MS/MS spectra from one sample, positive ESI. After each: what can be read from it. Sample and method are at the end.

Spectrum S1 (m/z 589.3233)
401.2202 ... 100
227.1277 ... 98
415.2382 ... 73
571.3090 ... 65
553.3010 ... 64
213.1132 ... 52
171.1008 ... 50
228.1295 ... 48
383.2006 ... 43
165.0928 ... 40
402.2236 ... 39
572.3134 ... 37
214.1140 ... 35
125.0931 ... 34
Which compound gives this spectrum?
Tentative composition C29H49O12+. A better scan would help confirm this. Much of the strong signal is not assigned to this ion. It comes off at 312 s.

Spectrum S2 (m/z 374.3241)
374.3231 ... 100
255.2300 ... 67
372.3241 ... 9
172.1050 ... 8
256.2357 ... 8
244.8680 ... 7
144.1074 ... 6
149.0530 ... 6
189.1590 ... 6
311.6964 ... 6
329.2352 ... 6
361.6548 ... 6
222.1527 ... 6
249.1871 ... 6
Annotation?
Tentative composition C21H44NO4+. A better scan would help confirm this. Confidence 0.73. It comes off at 340 s.
Peak assignments: m/z 255.2300 C16H31O2+; m/z 374.3231 precursor
Chance of each structure for C21H44NO4 [M]+: bis(2-hydroxyethyl)-methyl-(2-tetradecanoyloxyethyl)azanium, CCCCCCCCCCCCCC(=O)OCC[N+](C)(CCO)CCO (0.37); not listed (0.63)

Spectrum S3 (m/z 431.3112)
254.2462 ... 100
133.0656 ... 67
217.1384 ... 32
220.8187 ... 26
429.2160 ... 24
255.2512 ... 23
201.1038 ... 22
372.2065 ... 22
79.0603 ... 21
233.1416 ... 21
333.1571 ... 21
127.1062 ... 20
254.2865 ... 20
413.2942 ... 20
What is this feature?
Tentative composition C22H43N2O6+. A better scan would help confirm this. Much of the strong signal is not assigned to this ion. It comes off at 314 s.

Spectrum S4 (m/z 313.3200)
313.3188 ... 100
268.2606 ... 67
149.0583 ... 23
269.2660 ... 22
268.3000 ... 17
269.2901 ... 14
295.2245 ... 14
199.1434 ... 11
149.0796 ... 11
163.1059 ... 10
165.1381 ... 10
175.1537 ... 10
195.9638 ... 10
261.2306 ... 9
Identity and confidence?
Tentative composition C19H41N2O+. Much of the strong signal is not assigned to this ion. It comes off at 326 s.

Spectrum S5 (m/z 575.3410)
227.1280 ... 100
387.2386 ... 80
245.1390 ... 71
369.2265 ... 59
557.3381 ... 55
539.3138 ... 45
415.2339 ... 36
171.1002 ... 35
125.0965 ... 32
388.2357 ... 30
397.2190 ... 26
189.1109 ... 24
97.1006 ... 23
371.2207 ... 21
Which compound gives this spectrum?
Tentative composition C29H51O11+. It comes off at 318 s.

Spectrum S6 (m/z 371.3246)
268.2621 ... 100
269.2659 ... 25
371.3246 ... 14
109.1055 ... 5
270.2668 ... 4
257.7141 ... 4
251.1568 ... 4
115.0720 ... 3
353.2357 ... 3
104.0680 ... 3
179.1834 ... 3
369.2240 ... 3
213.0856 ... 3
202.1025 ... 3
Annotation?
The ion is C21H43N2O3+. A better scan would help confirm this. Confidence 0.94. It comes off at 325 s.
Peak assignments: m/z 268.2621 C17H34NO+; m/z 371.3246 precursor

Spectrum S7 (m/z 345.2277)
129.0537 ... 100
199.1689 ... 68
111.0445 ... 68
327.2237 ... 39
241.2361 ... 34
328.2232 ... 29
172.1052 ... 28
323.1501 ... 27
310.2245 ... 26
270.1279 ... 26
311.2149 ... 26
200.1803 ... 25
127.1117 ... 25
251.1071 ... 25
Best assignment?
The ion is C18H33O6+. A better scan would help confirm this. Much of the strong signal is not assigned to this ion. It comes off at 319 s.

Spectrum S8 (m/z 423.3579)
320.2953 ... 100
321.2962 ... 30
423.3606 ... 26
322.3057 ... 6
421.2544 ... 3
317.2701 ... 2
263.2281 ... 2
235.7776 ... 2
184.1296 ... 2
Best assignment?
Tentative composition C25H47N2O3+. A better scan would help confirm this. Confidence 0.71. It comes off at 346 s.
Peak assignments: m/z 320.2953 C21H38NO+; m/z 423.3606 precursor
Chance of each structure for C25H46N2O3 [M+H]+: CCCCCC=CCC=CCCCCCCCC(=O)NCCC[N+](C)(C)CC(=O)[O-] (0.28); not listed (0.72)

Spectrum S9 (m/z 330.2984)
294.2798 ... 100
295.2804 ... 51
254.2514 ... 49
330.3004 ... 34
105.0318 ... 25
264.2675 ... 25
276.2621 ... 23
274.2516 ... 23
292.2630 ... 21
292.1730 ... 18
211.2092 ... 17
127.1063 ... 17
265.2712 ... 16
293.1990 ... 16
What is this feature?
The ion is C19H40NO3+. Much of the strong signal is not assigned to this ion. It comes off at 316 s.

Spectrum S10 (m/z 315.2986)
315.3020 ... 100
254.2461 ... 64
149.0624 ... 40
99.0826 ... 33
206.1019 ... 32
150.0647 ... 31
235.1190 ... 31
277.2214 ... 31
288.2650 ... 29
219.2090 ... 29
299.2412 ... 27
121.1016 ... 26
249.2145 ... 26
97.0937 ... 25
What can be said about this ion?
Tentative composition C18H39N2O2+. Another ion of the same compound would help confirm this. Much of the strong signal is not assigned to this ion. It comes off at 317 s.

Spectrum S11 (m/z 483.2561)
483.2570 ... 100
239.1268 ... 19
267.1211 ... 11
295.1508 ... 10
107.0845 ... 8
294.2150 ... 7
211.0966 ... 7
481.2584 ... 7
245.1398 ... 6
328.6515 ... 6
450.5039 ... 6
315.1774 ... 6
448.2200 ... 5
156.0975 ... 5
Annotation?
Tentative composition C23H40NaO9+. Another ion of the same compound would help confirm this. It comes off at 319 s.

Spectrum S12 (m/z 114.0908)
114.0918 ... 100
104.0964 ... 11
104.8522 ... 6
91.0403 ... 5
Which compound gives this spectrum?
The ion is C6H12NO+. It comes off at 324 s.

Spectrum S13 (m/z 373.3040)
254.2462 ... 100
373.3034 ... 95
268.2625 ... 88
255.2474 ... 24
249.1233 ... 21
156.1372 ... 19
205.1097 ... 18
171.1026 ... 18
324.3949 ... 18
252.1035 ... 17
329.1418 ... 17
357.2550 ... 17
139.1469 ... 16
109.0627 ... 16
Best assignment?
The ion is C20H41N2O4+. A better scan would help confirm this. It comes off at 320 s.

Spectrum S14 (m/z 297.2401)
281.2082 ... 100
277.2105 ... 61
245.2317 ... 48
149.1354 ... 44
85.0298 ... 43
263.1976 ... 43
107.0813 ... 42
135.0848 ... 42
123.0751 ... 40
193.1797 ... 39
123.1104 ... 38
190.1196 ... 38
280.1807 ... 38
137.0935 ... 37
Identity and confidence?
Tentative composition C18H33O3+. A better scan would help confirm this. Much of the strong signal is not assigned to this ion. It comes off at 326 s.

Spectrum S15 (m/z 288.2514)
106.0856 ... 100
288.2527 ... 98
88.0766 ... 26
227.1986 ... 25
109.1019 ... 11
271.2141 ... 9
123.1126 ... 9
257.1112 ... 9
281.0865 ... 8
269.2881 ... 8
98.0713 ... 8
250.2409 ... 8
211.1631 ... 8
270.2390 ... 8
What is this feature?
[M+H]+ of C16H33NO3; a weak lead is Lauryl diethanolamide, CCCCCCCCCCCC(=O)N(CCO)CCO or something close to it. Confidence 0.62. It comes off at 323 s.
Peak assignments: m/z 88.0766 C4H10NO+; m/z 106.0856 C4H12NO2+; m/z 109.1019 C8H13+; m/z 227.1986 C14H27O2+ (C2H7NO lost); m/z 288.2527 precursor
Chance of each structure for C16H33NO3 [M+H]+: Lauryl diethanolamide, CCCCCCCCCCCC(=O)N(CCO)CCO (0.62); not listed (0.38)

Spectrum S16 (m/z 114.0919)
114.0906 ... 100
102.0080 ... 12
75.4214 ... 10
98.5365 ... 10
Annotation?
The ion is C6H12NO+. A better scan would help confirm this. It comes off at 323 s.

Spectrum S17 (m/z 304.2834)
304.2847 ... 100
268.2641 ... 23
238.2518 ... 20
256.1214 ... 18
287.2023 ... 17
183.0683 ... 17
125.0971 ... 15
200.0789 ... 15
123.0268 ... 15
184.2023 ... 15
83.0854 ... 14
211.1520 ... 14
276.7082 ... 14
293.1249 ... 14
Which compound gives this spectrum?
Tentative composition C17H38NO3+. Much of the strong signal is not assigned to this ion. It comes off at 311 s.

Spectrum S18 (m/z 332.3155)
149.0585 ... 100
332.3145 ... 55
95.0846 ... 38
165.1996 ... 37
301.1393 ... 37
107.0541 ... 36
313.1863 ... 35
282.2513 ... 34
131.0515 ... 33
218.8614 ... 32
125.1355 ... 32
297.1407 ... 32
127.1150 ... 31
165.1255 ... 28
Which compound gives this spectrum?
Tentative composition C19H42NO3+. A better scan would help confirm this. Much of the strong signal is not assigned to this ion. It comes off at 338 s.

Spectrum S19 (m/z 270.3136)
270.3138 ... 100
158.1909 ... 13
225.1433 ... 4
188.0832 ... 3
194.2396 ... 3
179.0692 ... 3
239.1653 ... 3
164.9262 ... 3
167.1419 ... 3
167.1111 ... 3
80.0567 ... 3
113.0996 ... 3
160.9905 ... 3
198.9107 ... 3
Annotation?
Tentative composition C18H40N+. It comes off at 339 s.

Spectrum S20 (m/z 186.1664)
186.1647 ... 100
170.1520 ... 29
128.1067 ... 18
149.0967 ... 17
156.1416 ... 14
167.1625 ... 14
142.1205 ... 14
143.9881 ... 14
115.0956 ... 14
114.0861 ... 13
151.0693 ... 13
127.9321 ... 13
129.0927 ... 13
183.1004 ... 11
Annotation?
Not annotated. It comes off at 323 s.

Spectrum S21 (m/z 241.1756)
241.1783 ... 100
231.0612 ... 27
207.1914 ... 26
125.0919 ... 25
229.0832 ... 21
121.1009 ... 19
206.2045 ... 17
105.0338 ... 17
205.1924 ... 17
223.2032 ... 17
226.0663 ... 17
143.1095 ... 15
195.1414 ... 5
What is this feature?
Tentative composition C12H26NaO3+. Another ion of the same compound would help confirm this. Much of the strong signal is not assigned to this ion. It comes off at 334 s.

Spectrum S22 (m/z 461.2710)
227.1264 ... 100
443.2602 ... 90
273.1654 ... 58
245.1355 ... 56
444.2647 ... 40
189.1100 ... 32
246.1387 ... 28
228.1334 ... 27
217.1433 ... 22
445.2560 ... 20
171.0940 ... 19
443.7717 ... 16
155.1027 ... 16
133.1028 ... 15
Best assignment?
Precursor loses H2O to 443.2602. It comes off at 324 s.

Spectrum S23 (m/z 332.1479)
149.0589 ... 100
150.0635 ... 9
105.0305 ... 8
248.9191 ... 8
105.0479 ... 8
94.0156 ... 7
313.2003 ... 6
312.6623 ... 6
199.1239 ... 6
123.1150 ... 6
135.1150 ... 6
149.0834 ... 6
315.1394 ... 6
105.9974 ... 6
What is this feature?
Tentative composition C18H22NO5+. Confidence 0.82. It comes off at 336 s.
Peak assignments: m/z 149.0589 C9H9O2+

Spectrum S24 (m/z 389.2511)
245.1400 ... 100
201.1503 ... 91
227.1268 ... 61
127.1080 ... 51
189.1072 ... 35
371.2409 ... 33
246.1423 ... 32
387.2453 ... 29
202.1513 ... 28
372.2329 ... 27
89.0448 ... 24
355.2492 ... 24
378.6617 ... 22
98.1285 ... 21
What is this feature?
Precursor loses H2O to 371.2409. It comes off at 338 s.

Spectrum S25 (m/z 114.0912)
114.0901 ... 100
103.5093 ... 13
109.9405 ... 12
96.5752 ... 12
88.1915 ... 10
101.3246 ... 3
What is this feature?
The ion is C6H12NO+. A better scan would help confirm this. It comes off at 314 s.

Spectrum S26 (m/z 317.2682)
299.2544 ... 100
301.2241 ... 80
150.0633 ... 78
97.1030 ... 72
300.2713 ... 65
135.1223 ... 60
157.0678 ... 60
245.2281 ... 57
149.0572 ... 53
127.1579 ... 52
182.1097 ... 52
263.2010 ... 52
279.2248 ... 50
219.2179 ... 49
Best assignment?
Tentative composition C18H37O4+. Much of the strong signal is not assigned to this ion. It comes off at 332 s.

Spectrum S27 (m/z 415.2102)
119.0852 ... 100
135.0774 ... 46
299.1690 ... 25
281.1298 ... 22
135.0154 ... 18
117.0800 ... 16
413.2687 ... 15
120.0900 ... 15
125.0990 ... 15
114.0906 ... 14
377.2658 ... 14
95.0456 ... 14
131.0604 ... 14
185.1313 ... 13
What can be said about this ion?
The ion is C24H31O6+. A better scan would help confirm this. Much of the strong signal is not assigned to this ion. It comes off at 324 s.

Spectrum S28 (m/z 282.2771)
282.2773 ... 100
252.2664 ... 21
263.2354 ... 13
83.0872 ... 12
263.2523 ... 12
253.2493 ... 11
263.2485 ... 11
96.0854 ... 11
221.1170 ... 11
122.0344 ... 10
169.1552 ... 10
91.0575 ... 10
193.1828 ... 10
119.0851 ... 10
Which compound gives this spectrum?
Tentative composition C18H36NO+. A better scan would help confirm this. It comes off at 337 s.

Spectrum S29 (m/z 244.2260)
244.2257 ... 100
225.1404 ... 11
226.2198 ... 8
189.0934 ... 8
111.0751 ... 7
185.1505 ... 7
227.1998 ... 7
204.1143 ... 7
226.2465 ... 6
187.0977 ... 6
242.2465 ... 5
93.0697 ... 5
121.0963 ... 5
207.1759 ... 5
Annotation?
Tentative composition C14H30NO2+. It comes off at 327 s.

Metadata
Species: Homo sapiens
Mass spectrometer: maXis
Preparation in this study: Moist swabs (50% ethanol) extracted in ethanol-water 1:1; reverse phase C18 LC, positive electrospray on a maXis Impact HD QTOF; amitriptyline as internal standard.
Extract: ethanol-water (1:1)
Material: skin swab, middle finger
Method: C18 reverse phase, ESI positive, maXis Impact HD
Clinical group: healthy
Data set: Forensic study, swabs of hands and objects, 80 volunteers.
Repository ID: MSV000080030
